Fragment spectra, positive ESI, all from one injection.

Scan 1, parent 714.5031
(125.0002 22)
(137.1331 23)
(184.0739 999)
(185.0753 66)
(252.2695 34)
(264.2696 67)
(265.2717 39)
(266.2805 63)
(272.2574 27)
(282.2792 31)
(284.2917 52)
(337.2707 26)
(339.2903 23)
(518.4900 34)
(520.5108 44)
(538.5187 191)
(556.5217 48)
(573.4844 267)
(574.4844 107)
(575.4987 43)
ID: Neutral losses: C2H8NO4P to 573.4844. Best ion formula, uncertain: C39H73NO8P+. Confidence 0.77. Retention 11.5 min.

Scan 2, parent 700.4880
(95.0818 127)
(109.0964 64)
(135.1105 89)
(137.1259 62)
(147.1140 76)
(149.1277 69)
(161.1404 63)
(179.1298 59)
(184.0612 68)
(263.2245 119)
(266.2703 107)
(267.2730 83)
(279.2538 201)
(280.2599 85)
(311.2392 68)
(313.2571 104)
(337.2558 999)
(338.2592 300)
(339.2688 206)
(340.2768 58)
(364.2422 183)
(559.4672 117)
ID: Neutral losses: C2H8NO4P to 559.4672. Low-mass fragments fit 161.1404 C6H17N4O+, 149.1277 C6H17N2O2+. Retention 12.5 min.

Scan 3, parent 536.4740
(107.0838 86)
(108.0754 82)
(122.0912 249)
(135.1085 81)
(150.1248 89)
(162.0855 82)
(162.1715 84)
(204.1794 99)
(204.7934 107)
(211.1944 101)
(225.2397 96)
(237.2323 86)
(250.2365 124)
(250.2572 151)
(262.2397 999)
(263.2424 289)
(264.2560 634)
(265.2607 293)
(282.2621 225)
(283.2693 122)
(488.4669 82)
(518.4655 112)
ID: Neutral losses: H2O to 518.4655. Low-mass fragments fit 162.1715 C6H20N5+. Retention 12.5 min.

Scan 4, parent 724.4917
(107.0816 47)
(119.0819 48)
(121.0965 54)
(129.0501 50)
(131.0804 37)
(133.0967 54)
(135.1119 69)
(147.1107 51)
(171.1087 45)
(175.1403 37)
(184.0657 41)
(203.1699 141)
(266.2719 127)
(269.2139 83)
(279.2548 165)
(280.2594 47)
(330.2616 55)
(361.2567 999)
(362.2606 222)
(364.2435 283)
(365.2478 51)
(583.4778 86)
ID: Low-mass fragments fit 135.1119 C5H15N2O2+, 133.0967 C5H13N2O2+, 121.0965 C4H13N2O2+. Retention 12.5 min.

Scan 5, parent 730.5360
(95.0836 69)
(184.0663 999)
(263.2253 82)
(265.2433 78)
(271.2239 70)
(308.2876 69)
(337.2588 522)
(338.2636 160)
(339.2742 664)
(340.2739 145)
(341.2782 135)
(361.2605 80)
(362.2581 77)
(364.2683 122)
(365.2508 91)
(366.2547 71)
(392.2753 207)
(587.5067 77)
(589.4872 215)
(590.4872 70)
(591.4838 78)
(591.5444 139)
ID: Best ion formula, uncertain: C40H77NO8P+. This scan alone may not settle the call. Retention 12.6 min.

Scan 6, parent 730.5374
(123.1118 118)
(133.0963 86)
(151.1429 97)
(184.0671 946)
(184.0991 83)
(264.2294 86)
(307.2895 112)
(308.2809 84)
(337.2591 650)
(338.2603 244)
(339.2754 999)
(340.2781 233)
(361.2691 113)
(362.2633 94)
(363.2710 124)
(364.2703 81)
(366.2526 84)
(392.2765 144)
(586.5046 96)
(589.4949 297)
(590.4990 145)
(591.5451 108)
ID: Best ion formula, uncertain: C40H77NO8P+. Retention 12.6 min.

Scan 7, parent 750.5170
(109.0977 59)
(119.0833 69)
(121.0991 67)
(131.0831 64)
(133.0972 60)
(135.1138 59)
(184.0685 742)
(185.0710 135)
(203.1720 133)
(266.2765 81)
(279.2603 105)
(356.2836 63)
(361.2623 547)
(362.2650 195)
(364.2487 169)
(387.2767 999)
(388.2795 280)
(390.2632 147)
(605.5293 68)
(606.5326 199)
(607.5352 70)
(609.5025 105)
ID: Neutral losses: C2H8NO4P to 609.5025. Retention 12.6 min.

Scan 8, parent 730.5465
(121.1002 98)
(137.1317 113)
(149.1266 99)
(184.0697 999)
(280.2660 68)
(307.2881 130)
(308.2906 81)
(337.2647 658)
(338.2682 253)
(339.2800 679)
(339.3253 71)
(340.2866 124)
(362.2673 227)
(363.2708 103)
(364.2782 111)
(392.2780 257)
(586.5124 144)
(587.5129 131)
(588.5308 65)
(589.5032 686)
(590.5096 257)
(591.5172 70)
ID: Best ion formula, uncertain: C40H77NO8P+. This scan alone may not settle the call. Confidence 0.68. Retention 12.7 min.

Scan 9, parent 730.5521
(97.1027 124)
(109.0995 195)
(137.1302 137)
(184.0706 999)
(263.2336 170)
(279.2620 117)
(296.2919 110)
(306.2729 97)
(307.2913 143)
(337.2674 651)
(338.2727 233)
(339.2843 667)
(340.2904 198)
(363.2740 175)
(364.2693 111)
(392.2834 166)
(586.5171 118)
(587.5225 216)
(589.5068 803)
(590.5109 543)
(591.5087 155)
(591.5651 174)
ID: Low-mass fragments fit 97.1027 C7H13+. Retention 12.7 min.

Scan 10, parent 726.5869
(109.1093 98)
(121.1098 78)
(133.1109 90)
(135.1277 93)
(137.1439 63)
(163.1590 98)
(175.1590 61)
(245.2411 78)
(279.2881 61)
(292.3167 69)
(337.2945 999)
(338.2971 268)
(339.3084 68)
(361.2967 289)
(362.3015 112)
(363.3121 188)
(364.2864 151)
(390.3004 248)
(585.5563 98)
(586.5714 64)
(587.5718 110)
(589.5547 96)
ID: Best ion formula, uncertain: C42H81NO6P+. Another ion of the same compound would help confirm this. Retention 12.9 min.

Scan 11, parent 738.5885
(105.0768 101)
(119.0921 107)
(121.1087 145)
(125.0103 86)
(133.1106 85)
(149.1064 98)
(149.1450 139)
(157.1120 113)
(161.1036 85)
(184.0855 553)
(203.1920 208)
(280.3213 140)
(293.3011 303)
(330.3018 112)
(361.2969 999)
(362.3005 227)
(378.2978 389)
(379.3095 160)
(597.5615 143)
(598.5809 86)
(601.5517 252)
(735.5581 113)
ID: Unknown. Retention 12.9 min.

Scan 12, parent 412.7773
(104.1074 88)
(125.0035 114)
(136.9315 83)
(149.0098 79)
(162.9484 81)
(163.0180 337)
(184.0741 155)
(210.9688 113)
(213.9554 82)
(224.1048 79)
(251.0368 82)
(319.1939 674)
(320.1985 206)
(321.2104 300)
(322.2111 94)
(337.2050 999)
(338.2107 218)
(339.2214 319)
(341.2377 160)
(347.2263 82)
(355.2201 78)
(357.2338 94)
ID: Low-mass fragments fit 104.1074 C5H14NO+. Retention 16.5 min.

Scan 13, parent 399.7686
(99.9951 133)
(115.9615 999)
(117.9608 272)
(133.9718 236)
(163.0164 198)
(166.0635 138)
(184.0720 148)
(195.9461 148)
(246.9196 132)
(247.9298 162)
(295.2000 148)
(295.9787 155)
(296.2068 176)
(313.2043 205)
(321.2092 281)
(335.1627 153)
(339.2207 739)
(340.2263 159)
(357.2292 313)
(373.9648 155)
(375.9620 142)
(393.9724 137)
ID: Likely inorganic or metal-containing ion. This scan alone may not settle the call. Confidence 0.78. Retention 16.6 min.

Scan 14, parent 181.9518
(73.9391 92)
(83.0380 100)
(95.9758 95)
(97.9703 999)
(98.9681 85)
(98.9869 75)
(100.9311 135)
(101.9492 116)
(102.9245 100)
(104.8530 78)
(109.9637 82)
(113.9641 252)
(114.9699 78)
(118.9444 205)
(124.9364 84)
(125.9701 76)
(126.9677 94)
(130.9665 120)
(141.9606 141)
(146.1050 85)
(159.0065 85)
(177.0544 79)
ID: Likely inorganic or metal-containing ion. This scan alone may not settle the call. Confidence 0.76. Retention 16.7 min.

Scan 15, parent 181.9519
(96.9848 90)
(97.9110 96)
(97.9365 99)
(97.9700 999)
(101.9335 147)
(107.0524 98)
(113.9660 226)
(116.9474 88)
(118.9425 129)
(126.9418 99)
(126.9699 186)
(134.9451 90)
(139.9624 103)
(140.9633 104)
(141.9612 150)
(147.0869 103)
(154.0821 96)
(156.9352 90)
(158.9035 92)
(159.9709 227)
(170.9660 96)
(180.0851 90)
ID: Likely inorganic or metal-containing ion. This scan alone may not settle the call. Confidence 0.78. Retention 16.8 min.

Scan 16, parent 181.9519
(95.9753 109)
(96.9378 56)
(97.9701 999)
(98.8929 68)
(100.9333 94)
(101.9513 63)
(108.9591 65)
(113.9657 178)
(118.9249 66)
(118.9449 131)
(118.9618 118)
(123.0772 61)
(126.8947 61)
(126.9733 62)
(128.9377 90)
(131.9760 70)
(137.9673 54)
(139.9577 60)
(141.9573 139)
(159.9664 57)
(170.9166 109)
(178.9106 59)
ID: Likely inorganic or metal-containing ion. Confidence 0.80. Retention 16.8 min.

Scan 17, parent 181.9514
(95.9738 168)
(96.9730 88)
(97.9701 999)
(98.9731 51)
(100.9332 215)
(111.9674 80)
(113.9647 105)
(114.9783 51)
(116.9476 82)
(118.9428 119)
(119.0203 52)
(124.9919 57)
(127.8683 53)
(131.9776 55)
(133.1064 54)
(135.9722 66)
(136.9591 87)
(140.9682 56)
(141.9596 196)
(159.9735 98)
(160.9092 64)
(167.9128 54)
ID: Likely inorganic or metal-containing ion. Confidence 0.80. Retention 17.0 min.

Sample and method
Organism or sample type: Homo sapiens
Acquired on: maXis
Preparation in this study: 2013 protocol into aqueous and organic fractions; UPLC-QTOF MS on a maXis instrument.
Method: organic extract, maXis
Material: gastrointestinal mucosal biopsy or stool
Project: Human dataset
Accession: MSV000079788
